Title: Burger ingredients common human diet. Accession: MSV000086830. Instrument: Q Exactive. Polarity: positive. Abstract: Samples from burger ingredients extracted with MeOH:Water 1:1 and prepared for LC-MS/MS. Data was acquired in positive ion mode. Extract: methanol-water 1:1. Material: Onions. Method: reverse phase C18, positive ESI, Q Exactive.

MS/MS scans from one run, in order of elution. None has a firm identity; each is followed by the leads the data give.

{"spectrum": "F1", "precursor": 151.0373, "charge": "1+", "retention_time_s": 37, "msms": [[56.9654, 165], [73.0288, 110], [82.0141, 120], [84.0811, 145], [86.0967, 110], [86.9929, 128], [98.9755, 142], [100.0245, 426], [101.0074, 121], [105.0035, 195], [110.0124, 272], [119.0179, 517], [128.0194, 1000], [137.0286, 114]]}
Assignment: Likely magnesium adduct ion: MgC8H8Na+.

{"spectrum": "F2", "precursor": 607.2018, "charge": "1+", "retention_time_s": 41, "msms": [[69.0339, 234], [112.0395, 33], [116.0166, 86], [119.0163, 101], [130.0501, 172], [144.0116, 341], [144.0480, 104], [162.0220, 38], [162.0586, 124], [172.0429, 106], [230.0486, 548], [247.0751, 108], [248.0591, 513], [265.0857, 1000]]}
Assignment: By mass alone: 130.0501 C5H8NO3+, 69.0339 C4H5O+. Formula: undetermined. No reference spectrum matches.

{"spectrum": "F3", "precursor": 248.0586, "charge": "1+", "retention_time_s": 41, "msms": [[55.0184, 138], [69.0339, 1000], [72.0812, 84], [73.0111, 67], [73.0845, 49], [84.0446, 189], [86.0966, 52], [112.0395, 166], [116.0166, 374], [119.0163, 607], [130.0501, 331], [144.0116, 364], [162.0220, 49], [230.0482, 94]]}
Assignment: Precursor loses C5H7NO3 to 119.0163, C5H8O4 to 116.0166. Formula candidates: C9H14NO5S+ (score 0.88, explains 87%). Top candidate: [M+H]+ of C9H13NO5S. Assuming C9H14NO5S+: fragment formulas: 230.0482 C9H12NO4S+, 162.0220 C5H8NO3S+, 144.0116 C5H6NO2S+, 130.0501 C5H8NO3+, 119.0163 C4H7O2S+, 116.0166 C4H6NOS+, 112.0395 C5H6NO2+, 86.0966 C5H12N+, 84.0446 C4H6NO+, 73.0111 C3H5S+, 72.0812 C4H10N+, 69.0339 C4H5O+, 55.0184 C3H3O+. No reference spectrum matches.

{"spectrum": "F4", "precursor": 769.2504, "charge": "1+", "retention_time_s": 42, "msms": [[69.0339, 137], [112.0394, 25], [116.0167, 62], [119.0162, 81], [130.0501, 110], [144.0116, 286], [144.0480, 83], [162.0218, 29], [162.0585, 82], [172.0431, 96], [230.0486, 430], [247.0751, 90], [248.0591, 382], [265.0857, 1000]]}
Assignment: By mass alone: 130.0501 C5H8NO3+, 69.0339 C4H5O+. Formula: undetermined. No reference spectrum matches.

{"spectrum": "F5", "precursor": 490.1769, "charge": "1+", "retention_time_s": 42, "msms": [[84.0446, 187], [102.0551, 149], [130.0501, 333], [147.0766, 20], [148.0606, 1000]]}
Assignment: Likely magnesium adduct ion: MgC17H30N4O11+.

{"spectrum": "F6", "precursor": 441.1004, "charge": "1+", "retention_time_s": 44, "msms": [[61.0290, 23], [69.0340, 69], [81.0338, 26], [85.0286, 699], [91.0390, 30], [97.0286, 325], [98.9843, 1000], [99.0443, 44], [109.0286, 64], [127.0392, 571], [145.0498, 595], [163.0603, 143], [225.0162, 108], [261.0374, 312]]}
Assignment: C12H26O15P+; most likely C12H25O15P as [M+H]+. No structure assigned.
Assigned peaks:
- m/z 69.0340 C4H5O+
- m/z 85.0286 C4H5O2+
- m/z 97.0286 C5H5O2+
- m/z 98.9843 H4O4P+
- m/z 99.0443 C5H7O2+
- m/z 109.0286 C6H5O2+
- m/z 127.0392 C6H7O3+
- m/z 145.0498 C6H9O4+
- m/z 163.0603 C6H11O5+
- m/z 225.0162 C6H10O7P+
- m/z 261.0374 C6H14O9P+ (C6H12O6 lost)

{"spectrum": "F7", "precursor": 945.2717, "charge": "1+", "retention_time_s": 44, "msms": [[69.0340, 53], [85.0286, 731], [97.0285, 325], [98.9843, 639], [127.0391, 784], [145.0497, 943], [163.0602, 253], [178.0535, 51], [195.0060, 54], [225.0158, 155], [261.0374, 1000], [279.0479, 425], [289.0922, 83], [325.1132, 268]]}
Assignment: By mass alone: 145.0497 C6H9O4+, 127.0391 C6H7O3+, 97.0285 C5H5O2+, 85.0286 C4H5O2+, 69.0340 C4H5O+. Formula: undetermined. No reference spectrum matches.

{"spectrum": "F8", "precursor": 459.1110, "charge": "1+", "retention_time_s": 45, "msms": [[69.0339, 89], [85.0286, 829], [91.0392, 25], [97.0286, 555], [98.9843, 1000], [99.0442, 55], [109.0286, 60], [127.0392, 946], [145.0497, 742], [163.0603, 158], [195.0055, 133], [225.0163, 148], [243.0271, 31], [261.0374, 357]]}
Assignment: Tentative composition C12H28O16P+. Another ion of the same compound would help confirm this.
Assigned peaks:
- m/z 69.0339 C4H5O+
- m/z 85.0286 C4H5O2+
- m/z 97.0286 C5H5O2+
- m/z 98.9843 H4O4P+
- m/z 99.0442 C5H7O2+
- m/z 109.0286 C6H5O2+
- m/z 127.0392 C6H7O3+
- m/z 145.0497 C6H9O4+
- m/z 163.0603 C6H11O5+
- m/z 195.0055 C5H8O6P+
- m/z 225.0163 C6H10O7P+
- m/z 261.0374 C6H14O9P+ (C6H14O7 lost)

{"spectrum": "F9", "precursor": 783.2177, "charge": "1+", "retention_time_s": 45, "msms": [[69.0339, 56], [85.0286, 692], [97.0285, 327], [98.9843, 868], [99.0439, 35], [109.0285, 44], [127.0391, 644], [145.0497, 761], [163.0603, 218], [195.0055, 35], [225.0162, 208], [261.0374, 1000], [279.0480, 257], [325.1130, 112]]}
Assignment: By mass alone: 163.0603 C6H11O5+, 145.0497 C6H9O4+, 127.0391 C6H7O3+, 97.0285 C5H5O2+, 85.0286 C4H5O2+, 69.0339 C4H5O+. Formula: undetermined. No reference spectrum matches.

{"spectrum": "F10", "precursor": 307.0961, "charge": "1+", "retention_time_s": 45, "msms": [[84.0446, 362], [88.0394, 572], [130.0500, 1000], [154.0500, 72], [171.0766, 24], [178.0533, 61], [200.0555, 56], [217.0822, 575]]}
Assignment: [M+H]+ of C11H18N2O6S; best candidate, uncertain: Glutamyl-S-(C3H5)-Cysteine sulfoxide, CC=C[S+]([O-])CC(NC(=O)CCC(N)C(=O)O)C(=O)O.
Assigned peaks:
- m/z 84.0446 C4H6NO+
- m/z 88.0394 C3H6NO2+
- m/z 130.0500 C5H8NO3+ (C6H11NO3S lost)
- m/z 154.0500 C7H8NO3+ (C4H11NO3S lost)
- m/z 178.0533 C6H12NO3S+ (C5H7NO3 lost)
- m/z 200.0555 C8H10NO5+ (C3H9NOS lost)
- m/z 217.0822 C8H13N2O5+ (C3H6OS lost)
Structure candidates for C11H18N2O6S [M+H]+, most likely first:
- 0.60 Glutamyl-S-(C3H5)-Cysteine sulfoxide, CC=C[S+]([O-])CC(NC(=O)CCC(N)C(=O)O)C(=O)O
- 0.40 none of these

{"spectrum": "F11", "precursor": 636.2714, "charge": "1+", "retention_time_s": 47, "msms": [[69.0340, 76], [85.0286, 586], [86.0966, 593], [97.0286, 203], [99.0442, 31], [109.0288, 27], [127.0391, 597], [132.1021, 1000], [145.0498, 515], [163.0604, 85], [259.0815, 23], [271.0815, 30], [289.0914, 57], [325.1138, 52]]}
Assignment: By mass alone: 163.0604 C6H11O5+, 145.0498 C6H9O4+, 132.1021 C6H14NO2+, 127.0391 C6H7O3+, 97.0286 C5H5O2+, 86.0966 C5H12N+, 85.0286 C4H5O2+, 69.0340 C4H5O+. Formula candidates: C28H48NO11P2+ (score 0.21, explains 100%). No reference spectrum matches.

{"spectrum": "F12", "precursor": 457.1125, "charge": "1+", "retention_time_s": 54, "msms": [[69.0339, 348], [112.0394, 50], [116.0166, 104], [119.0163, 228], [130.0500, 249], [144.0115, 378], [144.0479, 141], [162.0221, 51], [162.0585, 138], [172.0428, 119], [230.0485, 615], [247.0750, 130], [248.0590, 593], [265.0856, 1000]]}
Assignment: Formula candidates: C15H25N2O12S+ (score 0.73, explains 100%). Top candidate: [M+H]+ of C15H24N2O12S. Assuming C15H25N2O12S+: fragment formulas: 265.0856 C9H17N2O5S+, 248.0590 C9H14NO5S+, 247.0750 C9H15N2O4S+, 230.0485 C9H12NO4S+, 172.0428 C7H10NO2S+, 162.0585 C6H12NO2S+, 162.0221 C5H8NO3S+, 144.0479 C6H10NOS+, 144.0115 C5H6NO2S+, 130.0500 C5H8NO3+, 119.0163 C4H7O2S+, 116.0166 C4H6NOS+, 112.0394 C5H6NO2+, 69.0339 C4H5O+. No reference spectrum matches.

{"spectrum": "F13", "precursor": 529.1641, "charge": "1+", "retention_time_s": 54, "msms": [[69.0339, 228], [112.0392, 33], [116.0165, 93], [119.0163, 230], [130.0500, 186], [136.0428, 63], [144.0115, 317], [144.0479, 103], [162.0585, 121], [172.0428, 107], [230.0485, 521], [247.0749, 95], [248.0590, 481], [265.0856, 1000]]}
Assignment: The ion at 265.0856 would be the monomer if this is a proton-bound dimer. By mass alone: 130.0500 C5H8NO3+, 69.0339 C4H5O+. Formula candidates: C26H29N2O8S+ (score 0.08, explains 100%). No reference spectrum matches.

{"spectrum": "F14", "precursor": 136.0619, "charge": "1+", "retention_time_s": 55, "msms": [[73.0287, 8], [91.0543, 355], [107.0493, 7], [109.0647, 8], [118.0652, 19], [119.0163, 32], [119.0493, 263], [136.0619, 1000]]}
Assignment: Ion formula C5H6N5+; adduct and structure open.

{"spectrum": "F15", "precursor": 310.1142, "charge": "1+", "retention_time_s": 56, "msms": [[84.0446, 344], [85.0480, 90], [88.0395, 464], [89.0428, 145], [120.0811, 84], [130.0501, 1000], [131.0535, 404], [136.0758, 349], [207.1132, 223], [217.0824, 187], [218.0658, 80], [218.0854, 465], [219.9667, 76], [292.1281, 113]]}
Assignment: C11H20NO9+; most likely C11H19NO9 as [M+H]+. No structure assigned. This scan alone may not settle the call.
Assigned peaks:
- m/z 84.0446 C4H6NO+
- m/z 88.0395 C3H6NO2+
- m/z 120.0811 C8H10N+ (C3H10O9 lost)
- m/z 130.0501 C5H8NO3+ (C6H12O6 lost)
- m/z 136.0758 C8H10NO+ (C3H10O8 lost)
- m/z 218.0658 C8H12NO6+ (C3H8O3 lost)
Structure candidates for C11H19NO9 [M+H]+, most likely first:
- 0.11 CC(C)C(NC(=O)C(O)C(O)C(O)C(O)C(=O)O)C(=O)O (in silico)
- 0.89 none of these

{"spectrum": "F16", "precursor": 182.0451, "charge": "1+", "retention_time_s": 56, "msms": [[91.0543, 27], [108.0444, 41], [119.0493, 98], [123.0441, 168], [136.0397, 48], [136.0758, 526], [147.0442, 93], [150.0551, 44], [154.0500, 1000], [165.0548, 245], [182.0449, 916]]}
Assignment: C8H8NO4+; most likely C8H7NO4 as [M+H]+. No structure assigned. Class: Pyridines and derivatives.
Assigned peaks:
- m/z 108.0444 C6H6NO+ (C2H2O3 lost)
- m/z 123.0441 C7H7O2+ (CHNO2 lost)
- m/z 136.0397 C7H6NO2+ (CH2O2 lost)
- m/z 154.0500 C7H8NO3+ (CO lost)
- m/z 182.0449 C8H8NO4+ (precursor)
Structure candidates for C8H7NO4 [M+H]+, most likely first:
- 0.07 5-(carboxymethyl)pyridine-2-carboxylic acid, O=C(O)Cc1ccc(C(=O)O)nc1
- 0.03 5-methoxycarbonylpyridine-2-carboxylic acid, COC(=O)c1ccc(C(=O)O)nc1
- 0.90 none of these

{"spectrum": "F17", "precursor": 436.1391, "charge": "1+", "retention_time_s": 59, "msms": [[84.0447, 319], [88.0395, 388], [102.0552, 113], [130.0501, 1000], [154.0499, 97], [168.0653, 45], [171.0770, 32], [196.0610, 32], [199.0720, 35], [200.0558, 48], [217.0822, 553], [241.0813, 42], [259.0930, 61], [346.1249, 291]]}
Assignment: C16H26N3O9S+; most likely C16H25N3O9S as [M+H]+. No structure assigned.
Assigned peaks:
- m/z 84.0447 C4H6NO+
- m/z 88.0395 C3H6NO2+
- m/z 102.0552 C4H8NO2+
- m/z 130.0501 C5H8NO3+
- m/z 154.0499 C7H8NO3+
- m/z 168.0653 C8H10NO3+
- m/z 200.0558 C8H10NO5+
- m/z 217.0822 C8H13N2O5+
- m/z 241.0813 C10H13N2O5+ (C6H13NO4S lost)
- m/z 259.0930 C10H15N2O6+ (C6H11NO3S lost)
- m/z 346.1249 C13H20N3O8+ (C3H6OS lost)

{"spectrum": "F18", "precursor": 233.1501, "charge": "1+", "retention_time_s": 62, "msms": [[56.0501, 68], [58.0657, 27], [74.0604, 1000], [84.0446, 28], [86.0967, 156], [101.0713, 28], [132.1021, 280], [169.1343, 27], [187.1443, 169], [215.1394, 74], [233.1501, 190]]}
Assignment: C10H21N2O4+; most likely C10H20N2O4 as [M+H]+. No structure assigned. Class: Carboxylic acids and derivatives.
Assigned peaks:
- m/z 56.0501 C3H6N+ (C7H15NO4 lost)
- m/z 74.0604 C3H8NO+ (C7H13NO3 lost)
- m/z 86.0967 C5H12N+ (C5H9NO4 lost)
- m/z 132.1021 C6H14NO2+ (C4H7NO2 lost)
- m/z 187.1443 C9H19N2O2+ (CH2O2 lost)
- m/z 215.1394 C10H19N2O3+ (H2O lost)
- m/z 233.1501 C10H21N2O4+ (precursor)
Structure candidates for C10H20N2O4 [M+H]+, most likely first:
- 0.30 Threonylleucine, CC(C)CC(NC(=O)C(N)C(C)O)C(=O)O
- 0.10 Thr-Ile, CCC(C)C(NC(=O)C(N)C(C)O)C(=O)O
- 0.60 none of these

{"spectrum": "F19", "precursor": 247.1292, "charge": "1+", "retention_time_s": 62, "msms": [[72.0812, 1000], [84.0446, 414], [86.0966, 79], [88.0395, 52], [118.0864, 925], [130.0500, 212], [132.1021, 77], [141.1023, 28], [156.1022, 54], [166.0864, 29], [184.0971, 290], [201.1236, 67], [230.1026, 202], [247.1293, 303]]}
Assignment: [M+H]+ of C10H18N2O5, probably gamma-glutamylvaline, CC(C)C(NC(=O)CCC(N)C(=O)O)C(=O)O. Class: Carboxylic acids and derivatives.
Assigned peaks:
- m/z 72.0812 C4H10N+ valine immonium
- m/z 84.0446 C4H6NO+ (C6H13NO4 lost)
- m/z 86.0966 C5H12N+ (C5H7NO5 lost)
- m/z 88.0395 C3H6NO2+ (C7H13NO3 lost)
- m/z 118.0864 C5H12NO2+ (*NC(C(=O)O)C(C)C)
- m/z 130.0500 C5H8NO3+ (*C(=O)CCC(N)C(=O)O)
- m/z 132.1021 C6H14NO2+ (C4H5NO3 lost)
- m/z 156.1022 C8H14NO2+ (C2H5NO3 lost)
- m/z 184.0971 C9H14NO3+ (CH5NO2 lost)
- m/z 201.1236 C9H17N2O3+ (CH2O2 lost)
- m/z 230.1026 C10H16NO5+ (NH3 lost)
- m/z 247.1293 C10H19N2O5+ (precursor)
Structure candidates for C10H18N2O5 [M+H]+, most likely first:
- 0.70 gamma-glutamylvaline, CC(C)C(NC(=O)CCC(N)C(=O)O)C(=O)O
- 0.04 2-amino-5-[[(1S)-1-carboxybutyl]amino]-5-oxopentanoic acid, CCCC(NC(=O)CCC(N)C(=O)O)C(=O)O
- 0.26 none of these

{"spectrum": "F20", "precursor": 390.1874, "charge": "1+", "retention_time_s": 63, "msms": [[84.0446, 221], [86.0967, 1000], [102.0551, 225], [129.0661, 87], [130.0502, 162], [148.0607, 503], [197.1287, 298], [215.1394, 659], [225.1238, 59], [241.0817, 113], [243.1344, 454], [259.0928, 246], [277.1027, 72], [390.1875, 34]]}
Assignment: Tentatively Leu-Glu-Glu, CC(C)CC(N)C(=O)NC(CCC(=O)O)C(=O)NC(CCC(=O)O)C(=O)O or a related isomer (C16H27N3O8, [M+H]+). Class: Polypeptides.
Assigned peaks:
- m/z 84.0446 C4H6NO+
- m/z 86.0967 C5H12N+
- m/z 102.0551 C4H8NO2+
- m/z 129.0661 C5H9N2O2+
- m/z 130.0502 C5H8NO3+
- m/z 148.0607 C5H10NO4+
- m/z 197.1287 C10H17N2O2+ (C6H11NO6 lost)
- m/z 215.1394 C10H19N2O3+ (C6H9NO5 lost)
- m/z 225.1238 C11H17N2O3+ (C5H11NO5 lost)
- m/z 241.0817 C10H13N2O5+ (C6H15NO3 lost)
- m/z 243.1344 C11H19N2O4+ (C5H9NO4 lost)
- m/z 259.0928 C10H15N2O6+ (C6H13NO2 lost)
- m/z 277.1027 C10H17N2O7+ (C6H11NO lost)
- m/z 390.1875 C16H28N3O8+ (precursor)
Structure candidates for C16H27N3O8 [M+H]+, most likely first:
- 0.40 Leu-Glu-Glu, CC(C)CC(N)C(=O)NC(CCC(=O)O)C(=O)NC(CCC(=O)O)C(=O)O
- 0.06 Ile-Glu-Glu, CCC(C)C(N)C(=O)NC(CCC(=O)O)C(=O)NC(CCC(=O)O)C(=O)O
- 0.54 none of these

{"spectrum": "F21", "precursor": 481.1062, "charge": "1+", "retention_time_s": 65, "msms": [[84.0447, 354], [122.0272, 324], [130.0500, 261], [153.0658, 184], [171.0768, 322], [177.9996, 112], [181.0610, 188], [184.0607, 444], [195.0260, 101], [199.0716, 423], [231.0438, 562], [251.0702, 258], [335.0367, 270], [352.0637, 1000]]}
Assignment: Tentative composition C16H25N4O9S2+. This scan alone may not settle the call.
Assigned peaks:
- m/z 84.0447 C4H6NO+
- m/z 122.0272 C3H8NO2S+
- m/z 130.0500 C5H8NO3+
- m/z 153.0658 C7H9N2O2+
- m/z 171.0768 C7H11N2O3+
- m/z 177.9996 C5H8NO2S2+
- m/z 181.0610 C8H9N2O3+
- m/z 184.0607 C8H10NO4+
- m/z 199.0716 C8H11N2O4+
- m/z 335.0367 C11H15N2O6S2+ (C5H10N2O3 lost)
- m/z 352.0637 C11H18N3O6S2+ (C5H7NO3 lost)

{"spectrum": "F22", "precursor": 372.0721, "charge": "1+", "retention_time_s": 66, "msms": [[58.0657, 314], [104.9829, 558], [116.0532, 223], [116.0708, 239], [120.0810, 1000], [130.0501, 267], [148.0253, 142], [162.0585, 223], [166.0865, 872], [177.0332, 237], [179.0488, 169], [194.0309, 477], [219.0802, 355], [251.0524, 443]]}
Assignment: By mass alone: 130.0501 C5H8NO3+, 120.0810 C8H10N+, 116.0708 C5H10NO2+, 58.0657 C3H8N+. Formula: undetermined. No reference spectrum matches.

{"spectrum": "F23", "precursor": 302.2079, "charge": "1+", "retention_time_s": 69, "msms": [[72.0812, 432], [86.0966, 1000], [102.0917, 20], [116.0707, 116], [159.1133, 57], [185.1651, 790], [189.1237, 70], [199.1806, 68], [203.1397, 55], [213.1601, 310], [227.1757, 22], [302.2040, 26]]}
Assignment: Tentatively Ile-Val-Ala, CCC(C)C(N)C(=O)NC(C(=O)NC(C)C(=O)O)C(C)C or a related isomer (C14H27N3O4, [M+H]+).
Assigned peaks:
- m/z 72.0812 C4H10N+
- m/z 86.0966 C5H12N+
- m/z 116.0707 C5H10NO2+ (C9H18N2O2 lost)
- m/z 159.1133 C7H15N2O2+ (C7H13NO2 lost)
- m/z 185.1651 C10H21N2O+ (C4H7NO3 lost)
- m/z 189.1237 C8H17N2O3+ (C6H11NO lost)
- m/z 199.1806 C11H23N2O+ (C3H5NO3 lost)
- m/z 203.1397 C9H19N2O3+ (C5H9NO lost)
- m/z 213.1601 C11H21N2O2+ (C3H7NO2 lost)
Structure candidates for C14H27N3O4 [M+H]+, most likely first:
- 0.24 Ile-Val-Ala, CCC(C)C(N)C(=O)NC(C(=O)NC(C)C(=O)O)C(C)C
- 0.04 Val-Ile-Ala, CCC(C)C(NC(=O)C(N)C(C)C)C(=O)NC(C)C(=O)O
- 0.03 Leu-Val-Ala, CC(C)CC(N)C(=O)NC(C(=O)NC(C)C(=O)O)C(C)C
- 0.69 none of these

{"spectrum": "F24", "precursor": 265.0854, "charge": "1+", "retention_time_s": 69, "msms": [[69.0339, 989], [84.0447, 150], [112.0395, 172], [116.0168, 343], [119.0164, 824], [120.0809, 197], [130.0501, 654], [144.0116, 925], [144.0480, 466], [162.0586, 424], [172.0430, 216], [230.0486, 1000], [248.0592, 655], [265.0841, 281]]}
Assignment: Likely CC(CSCC(N)C(=O)NCC(=O)O)C(=O)O or a close isomer (C9H16N2O5S, [M+H]+).
Assigned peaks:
- m/z 69.0339 C4H5O+ (C5H12N2O4S lost)
- m/z 84.0447 C4H6NO+ (C5H11NO4S lost)
- m/z 112.0395 C5H6NO2+ (C4H11NO3S lost)
- m/z 116.0168 C4H6NOS+ (C5H11NO4 lost)
- m/z 119.0164 C4H7O2S+ (C5H10N2O3 lost)
- m/z 120.0809 C8H10N+ (CH7NO5S lost)
- m/z 130.0501 C5H8NO3+ (C4H9NO2S lost)
- m/z 144.0116 C5H6NO2S+ (C4H11NO3 lost)
- m/z 144.0480 C6H10NOS+ (C3H7NO4 lost)
- m/z 162.0586 C6H12NO2S+ (C3H5NO3 lost)
- m/z 172.0430 C7H10NO2S+ (C2H7NO3 lost)
- m/z 230.0486 C9H12NO4S+ (H2O + NH3 lost)
- m/z 248.0592 C9H14NO5S+ (NH3 lost)
- m/z 265.0841 C9H17N2O5S+ (precursor)
Structure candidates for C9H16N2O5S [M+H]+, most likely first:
- 0.77 CC(CSCC(N)C(=O)NCC(=O)O)C(=O)O
- 0.23 none of these

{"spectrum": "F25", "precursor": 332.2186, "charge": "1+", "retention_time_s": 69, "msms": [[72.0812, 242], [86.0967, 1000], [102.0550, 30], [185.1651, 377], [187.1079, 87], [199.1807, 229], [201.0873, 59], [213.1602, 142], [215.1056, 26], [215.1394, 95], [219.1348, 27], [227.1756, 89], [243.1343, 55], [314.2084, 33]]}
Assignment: C15H30N3O5+; most likely C15H29N3O5 as [M+H]+. No structure assigned. Class: Polypeptides.
Assigned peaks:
- m/z 72.0812 C4H10N+
- m/z 86.0967 C5H12N+
- m/z 185.1651 C10H21N2O+ (C5H9NO4 lost)
- m/z 187.1079 C8H15N2O3+ (C7H15NO2 lost)
- m/z 199.1807 C11H23N2O+ (C4H7NO4 lost)
- m/z 201.0873 C8H13N2O4+ (C7H17NO lost)
- m/z 213.1602 C11H21N2O2+ (C4H9NO3 lost)
- m/z 215.1394 C10H19N2O3+ (C5H11NO2 lost)
- m/z 227.1756 C12H23N2O2+ (C3H7NO3 lost)
- m/z 243.1343 C11H19N2O4+ (C4H11NO lost)
Structure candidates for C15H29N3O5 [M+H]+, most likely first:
- 0.09 Ile-Ile-Ser, CCC(C)C(N)C(=O)NC(C(=O)NC(CO)C(=O)O)C(C)CC
- 0.08 Ile-Leu-Ser, CCC(C)C(N)C(=O)NC(CC(C)C)C(=O)NC(CO)C(=O)O
- 0.07 Leu-Ile-Ser, CCC(C)C(NC(=O)C(N)CC(C)C)C(=O)NC(CO)C(=O)O
- 0.05 Leu-Leu-Ser, CC(C)CC(N)C(=O)NC(CC(C)C)C(=O)NC(CO)C(=O)O
- 0.71 none of these

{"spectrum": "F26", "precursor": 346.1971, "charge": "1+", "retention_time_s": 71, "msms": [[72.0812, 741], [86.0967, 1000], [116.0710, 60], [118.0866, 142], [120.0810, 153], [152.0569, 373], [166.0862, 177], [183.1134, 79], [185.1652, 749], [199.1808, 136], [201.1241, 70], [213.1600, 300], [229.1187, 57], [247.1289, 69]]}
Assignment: Tentatively Leu-Asp-Val, CC(C)CC(N)C(=O)NC(CC(=O)O)C(=O)NC(C(=O)O)C(C)C or a related isomer (C15H27N3O6, [M+H]+).
Assigned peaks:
- m/z 72.0812 C4H10N+
- m/z 86.0967 C5H12N+
- m/z 116.0710 C5H10NO2+
- m/z 118.0866 C5H12NO2+
- m/z 120.0810 C8H10N+
- m/z 166.0862 C9H12NO2+ (C6H16N2O4 lost)
- m/z 183.1134 C9H15N2O2+ (C6H13NO4 lost)
- m/z 185.1652 C10H21N2O+ (C5H7NO5 lost)
- m/z 199.1808 C11H23N2O+ (C4H5NO5 lost)
- m/z 201.1241 C9H17N2O3+ (C6H11NO3 lost)
- m/z 213.1600 C11H21N2O2+ (C4H7NO4 lost)
- m/z 229.1187 C10H17N2O4+ (C5H11NO2 lost)
- m/z 247.1289 C10H19N2O5+ (C5H9NO lost)

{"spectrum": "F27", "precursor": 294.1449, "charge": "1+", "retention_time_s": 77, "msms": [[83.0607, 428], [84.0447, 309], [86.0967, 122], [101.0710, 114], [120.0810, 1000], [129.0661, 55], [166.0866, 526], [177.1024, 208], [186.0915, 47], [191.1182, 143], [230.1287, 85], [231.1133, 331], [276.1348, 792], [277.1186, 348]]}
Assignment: Tentatively Gln-Phe, NC(=O)CCC(N)C(=O)NC(Cc1ccccc1)C(=O)O or a related isomer (C14H19N3O4, [M+H]+).
Assigned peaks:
- m/z 83.0607 C4H7N2+
- m/z 84.0447 C4H6NO+
- m/z 86.0967 C5H12N+
- m/z 101.0710 C4H9N2O+ (C10H11NO3 lost)
- m/z 120.0810 C8H10N+ (C6H10N2O4 lost)
- m/z 129.0661 C5H9N2O2+ (C9H11NO2 lost)
- m/z 166.0866 C9H12NO2+ (C5H8N2O2 lost)
- m/z 177.1024 C10H13N2O+ (C4H7NO3 lost)
- m/z 186.0915 C12H12NO+ (C2H8N2O3 lost)
- m/z 191.1182 C11H15N2O+ (C3H5NO3 lost)
- m/z 230.1287 C13H16N3O+ (CH2O2 + H2O lost)
- m/z 231.1133 C13H15N2O2+ (CH5NO2 lost)
- m/z 276.1348 C14H18N3O3+ (H2O lost)
- m/z 277.1186 C14H17N2O4+ (NH3 lost)
Structure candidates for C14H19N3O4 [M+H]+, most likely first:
- 0.68 Gln-Phe, NC(=O)CCC(N)C(=O)NC(Cc1ccccc1)C(=O)O
- 0.32 none of these

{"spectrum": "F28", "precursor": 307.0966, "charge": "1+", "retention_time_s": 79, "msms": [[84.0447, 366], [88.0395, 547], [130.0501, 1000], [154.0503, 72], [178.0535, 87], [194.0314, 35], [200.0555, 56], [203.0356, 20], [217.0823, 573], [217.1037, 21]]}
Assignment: [M+H]+ of C11H18N2O6S; best candidate, uncertain: Glutamyl-S-(C3H5)-Cysteine sulfoxide, CC=C[S+]([O-])CC(NC(=O)CCC(N)C(=O)O)C(=O)O.
Assigned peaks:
- m/z 84.0447 C4H6NO+
- m/z 88.0395 C3H6NO2+
- m/z 130.0501 C5H8NO3+ (C6H11NO3S lost)
- m/z 154.0503 C7H8NO3+ (C4H11NO3S lost)
- m/z 178.0535 C6H12NO3S+ (C5H7NO3 lost)
- m/z 200.0555 C8H10NO5+ (C3H9NOS lost)
- m/z 217.0823 C8H13N2O5+ (C3H6OS lost)
Structure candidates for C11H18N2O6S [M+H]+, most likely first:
- 0.60 Glutamyl-S-(C3H5)-Cysteine sulfoxide, CC=C[S+]([O-])CC(NC(=O)CCC(N)C(=O)O)C(=O)O
- 0.40 none of these

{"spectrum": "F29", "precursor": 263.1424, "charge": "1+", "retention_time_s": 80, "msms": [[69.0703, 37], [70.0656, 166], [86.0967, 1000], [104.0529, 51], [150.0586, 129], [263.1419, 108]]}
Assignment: C11H23N2O3S+; most likely C11H22N2O3S as [M+H]+. No structure assigned.
Assigned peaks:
- m/z 70.0656 C4H8N+ (C7H15NO3S lost)
- m/z 86.0967 C5H12N+ (C6H11NO3S lost)
- m/z 104.0529 C4H10NS+ (C7H13NO3 lost)
- m/z 150.0586 C5H12NO2S+ (C6H11NO lost)
- m/z 263.1419 C11H23N2O3S+ (precursor)
Structure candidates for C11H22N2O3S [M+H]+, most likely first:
- 0.17 Leu-met, CSCCC(NC(=O)C(N)CC(C)C)C(=O)O
- 0.07 H-Ile-Met-OH, CCC(C)C(N)C(=O)NC(CCSC)C(=O)O
- 0.76 none of these
